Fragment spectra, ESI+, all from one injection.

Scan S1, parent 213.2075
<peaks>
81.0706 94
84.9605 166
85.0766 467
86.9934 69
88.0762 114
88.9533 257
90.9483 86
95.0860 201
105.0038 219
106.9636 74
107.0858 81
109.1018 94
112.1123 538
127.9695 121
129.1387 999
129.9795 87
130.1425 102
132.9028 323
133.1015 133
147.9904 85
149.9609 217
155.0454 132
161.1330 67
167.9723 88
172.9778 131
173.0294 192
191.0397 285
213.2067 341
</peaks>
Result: Ion formula probably C11H25N4+. Retention 0.7 min.

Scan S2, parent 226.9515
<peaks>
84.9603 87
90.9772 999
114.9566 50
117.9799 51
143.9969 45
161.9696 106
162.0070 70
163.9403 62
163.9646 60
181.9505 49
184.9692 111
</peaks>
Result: Reads as inorganic or metal-containing ion. Estimated probability 0.80. Retention 1.4 min.

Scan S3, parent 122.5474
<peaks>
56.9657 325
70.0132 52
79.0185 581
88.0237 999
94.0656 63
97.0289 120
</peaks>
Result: Unassigned. Retention 0.7 min.

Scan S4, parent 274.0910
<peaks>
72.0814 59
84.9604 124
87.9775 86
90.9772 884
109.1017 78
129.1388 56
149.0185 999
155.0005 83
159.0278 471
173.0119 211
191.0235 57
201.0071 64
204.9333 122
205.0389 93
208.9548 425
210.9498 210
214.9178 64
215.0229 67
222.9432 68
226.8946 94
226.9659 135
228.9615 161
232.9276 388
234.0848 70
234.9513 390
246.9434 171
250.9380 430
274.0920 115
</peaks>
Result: Composition C10H13N5NaO3+; not identified further. Another ion of the same compound would help confirm this. Some main peaks are unassigned, so the spectrum may be mixed. Retention 1.4 min.

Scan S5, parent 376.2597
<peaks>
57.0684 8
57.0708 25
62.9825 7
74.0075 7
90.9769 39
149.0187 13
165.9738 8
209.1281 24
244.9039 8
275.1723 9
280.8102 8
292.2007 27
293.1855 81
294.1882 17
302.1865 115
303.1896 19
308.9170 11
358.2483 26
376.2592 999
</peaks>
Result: Ion formula probably C21H34N3O3+. This scan alone may not settle the call. Retention 1.2 min.

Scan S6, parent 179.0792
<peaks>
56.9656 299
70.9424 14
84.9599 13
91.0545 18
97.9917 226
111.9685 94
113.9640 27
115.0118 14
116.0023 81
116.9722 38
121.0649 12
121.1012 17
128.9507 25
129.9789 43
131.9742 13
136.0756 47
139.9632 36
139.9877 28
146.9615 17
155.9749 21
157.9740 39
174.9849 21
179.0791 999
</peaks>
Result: No confident match or formula. Retention 1.4 min.

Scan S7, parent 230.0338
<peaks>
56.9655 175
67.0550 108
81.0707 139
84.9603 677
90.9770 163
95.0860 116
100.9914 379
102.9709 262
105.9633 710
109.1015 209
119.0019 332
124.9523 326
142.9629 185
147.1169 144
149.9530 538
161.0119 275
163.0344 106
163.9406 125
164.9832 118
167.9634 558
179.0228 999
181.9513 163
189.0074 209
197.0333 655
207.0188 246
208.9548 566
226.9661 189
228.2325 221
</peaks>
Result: Losses from the precursor: C5H7NO3 to 100.9914. Retention 0.5 min.

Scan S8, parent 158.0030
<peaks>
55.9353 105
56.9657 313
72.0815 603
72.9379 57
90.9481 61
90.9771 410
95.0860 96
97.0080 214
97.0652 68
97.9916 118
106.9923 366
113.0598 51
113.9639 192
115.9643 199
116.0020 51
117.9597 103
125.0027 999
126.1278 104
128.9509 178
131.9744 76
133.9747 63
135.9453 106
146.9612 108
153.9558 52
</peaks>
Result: Unknown. Retention 0.6 min.

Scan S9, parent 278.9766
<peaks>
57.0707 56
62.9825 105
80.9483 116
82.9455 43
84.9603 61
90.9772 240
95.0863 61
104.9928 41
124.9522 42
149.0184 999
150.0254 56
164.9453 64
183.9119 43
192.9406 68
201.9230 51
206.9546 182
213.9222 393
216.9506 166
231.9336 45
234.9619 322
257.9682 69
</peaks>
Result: Reads as inorganic or metal-containing ion. Estimated probability 0.80. Retention 0.6 min.

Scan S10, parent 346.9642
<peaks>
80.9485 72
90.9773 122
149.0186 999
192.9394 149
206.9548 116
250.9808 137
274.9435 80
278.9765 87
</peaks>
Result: Reads as inorganic or metal-containing ion. Estimated probability 0.80. Retention 0.5 min.

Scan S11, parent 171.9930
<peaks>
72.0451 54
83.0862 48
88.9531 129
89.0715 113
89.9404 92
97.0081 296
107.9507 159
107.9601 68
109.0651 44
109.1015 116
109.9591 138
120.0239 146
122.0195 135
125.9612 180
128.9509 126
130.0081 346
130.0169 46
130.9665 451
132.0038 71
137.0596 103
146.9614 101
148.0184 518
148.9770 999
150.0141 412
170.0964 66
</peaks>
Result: Reads as iron adduct ion (FeC4H8N2O2+). This scan alone may not settle the call. Estimated probability 0.94. Retention 0.5 min.

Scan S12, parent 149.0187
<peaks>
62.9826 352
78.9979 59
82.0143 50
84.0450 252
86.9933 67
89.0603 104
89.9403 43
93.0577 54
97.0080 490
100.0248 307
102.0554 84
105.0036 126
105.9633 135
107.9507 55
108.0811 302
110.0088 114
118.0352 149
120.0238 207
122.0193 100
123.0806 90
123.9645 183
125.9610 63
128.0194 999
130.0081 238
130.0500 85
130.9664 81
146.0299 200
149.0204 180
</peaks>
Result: Unassigned. Retention 0.6 min.

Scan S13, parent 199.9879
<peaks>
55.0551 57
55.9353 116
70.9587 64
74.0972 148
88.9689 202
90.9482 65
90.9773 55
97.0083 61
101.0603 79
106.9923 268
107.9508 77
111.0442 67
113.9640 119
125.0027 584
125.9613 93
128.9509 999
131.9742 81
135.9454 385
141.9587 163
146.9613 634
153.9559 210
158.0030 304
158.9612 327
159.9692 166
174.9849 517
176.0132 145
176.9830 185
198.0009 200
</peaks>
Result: Reads as iron adduct ion (FeC5H8N2O3+). Estimated probability 0.95. Retention 0.7 min.

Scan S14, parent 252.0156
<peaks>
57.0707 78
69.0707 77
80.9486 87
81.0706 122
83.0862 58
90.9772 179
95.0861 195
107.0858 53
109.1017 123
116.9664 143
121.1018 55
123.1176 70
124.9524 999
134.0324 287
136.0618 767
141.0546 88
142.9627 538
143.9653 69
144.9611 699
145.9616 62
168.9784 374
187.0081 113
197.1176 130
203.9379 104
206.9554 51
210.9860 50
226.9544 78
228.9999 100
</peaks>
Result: Unassigned. Retention 0.7 min.

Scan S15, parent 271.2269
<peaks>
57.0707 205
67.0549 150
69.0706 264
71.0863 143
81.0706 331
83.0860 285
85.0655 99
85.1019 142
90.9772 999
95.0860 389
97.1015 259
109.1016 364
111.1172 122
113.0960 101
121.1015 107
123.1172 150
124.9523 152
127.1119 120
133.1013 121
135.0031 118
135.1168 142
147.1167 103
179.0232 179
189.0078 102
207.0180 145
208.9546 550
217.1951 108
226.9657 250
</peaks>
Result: Ion formula probably C16H31O3+. Estimated probability 0.65. Retention 0.7 min.
Peak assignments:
- 217.1951 C16H25+ loss of 3 H2O
- 147.1167 C11H15+ loss of C5H16O3
- 135.1168 C10H15+ loss of C6H16O3
- 133.1013 C10H13+ loss of C6H18O3
- 127.1119 C8H15O+ loss of C8H16O2
- 123.1172 C9H15+ loss of C7H16O3
- 121.1015 C9H13+ loss of C7H18O3
- 113.0960 C7H13O+ loss of C9H18O2
- 111.1172 C8H15+ loss of C8H16O3
- 109.1016 C8H13+ loss of C8H18O3
- 97.1015 C7H13+ loss of C9H18O3
- 95.0860 C7H11+ loss of C9H20O3
- 85.1019 C6H13+ loss of C10H18O3
- 85.0655 C5H9O+ loss of C11H22O2
- 83.0860 C6H11+ loss of C10H20O3
- 81.0706 C6H9+ loss of C10H22O3
- 71.0863 C5H11+
- 69.0706 C5H9+
- 67.0549 C5H7+
- 57.0707 C4H9+

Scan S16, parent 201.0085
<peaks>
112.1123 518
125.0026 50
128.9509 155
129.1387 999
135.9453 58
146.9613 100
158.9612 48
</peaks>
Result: Reads as iron adduct ion (FeC6H11NO3+). Estimated probability 0.96. Retention 0.7 min.

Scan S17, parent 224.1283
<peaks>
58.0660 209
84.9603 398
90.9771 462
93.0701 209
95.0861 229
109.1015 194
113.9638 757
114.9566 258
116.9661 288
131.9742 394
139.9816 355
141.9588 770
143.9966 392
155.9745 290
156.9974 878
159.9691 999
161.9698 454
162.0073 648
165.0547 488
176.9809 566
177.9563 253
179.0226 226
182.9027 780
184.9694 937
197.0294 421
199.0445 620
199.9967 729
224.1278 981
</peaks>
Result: Ion formula probably C12H18NO3+. The call may need more than this one scan. Some main peaks are unassigned, so the spectrum may be mixed. Retention 0.6 min.

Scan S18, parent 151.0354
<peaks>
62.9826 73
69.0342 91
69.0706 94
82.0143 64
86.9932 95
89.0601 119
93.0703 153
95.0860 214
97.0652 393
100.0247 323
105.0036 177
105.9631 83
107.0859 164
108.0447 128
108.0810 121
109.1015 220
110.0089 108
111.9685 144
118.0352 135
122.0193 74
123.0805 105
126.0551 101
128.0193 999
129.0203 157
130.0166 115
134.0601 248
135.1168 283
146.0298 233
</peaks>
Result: No confident match or formula. Retention 1.3 min.

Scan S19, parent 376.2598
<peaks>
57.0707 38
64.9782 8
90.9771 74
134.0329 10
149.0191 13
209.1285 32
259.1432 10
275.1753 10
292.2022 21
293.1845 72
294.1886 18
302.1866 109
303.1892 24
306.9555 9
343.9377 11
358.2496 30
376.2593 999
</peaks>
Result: Ion formula probably C21H34N3O3+. The call may need more than this one scan. Estimated probability 0.75. Retention 0.4 min.
Possible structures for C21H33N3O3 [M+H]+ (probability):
- CC(C)(C)C(=O)Nc1cc(NC(=O)C(C)(C)C)cc(NC(=O)C(C)(C)C)c1 32%
- CC(C)CC(=O)N1CCC(Oc2nc(C(C)C)nc3c2CCOCC3)CC1 7%
- N-[3,5-bis(2-methylbutanoylamino)phenyl]-2-methylbutanamide, CCC(C)C(=O)Nc1cc(NC(=O)C(C)CC)cc(NC(=O)C(C)CC)c1 3%
- other 58%
Peak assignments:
- 376.2593 precursor
- 358.2496 C21H32N3O2+ loss of H2O
- 302.1866 C17H24N3O2+ loss of C4H10O
- 292.2022 C16H26N3O2+ loss of C5H8O
- 275.1753 C16H23N2O2+ loss of C5H11NO
- 209.1285 C11H17N2O2+ loss of C10H17NO
- 57.0707 C4H9+

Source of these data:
Organism or sample type: Streptomyces nojiriensis
Instrument: Q Exactive HF
Study design: Test upload of LC-MS data from Streptomyces nojiriensis, strain JCM3382, with three runs that appear to be replicates.
Strain: JCM3382
Project: Test upload 20210730 test Data set
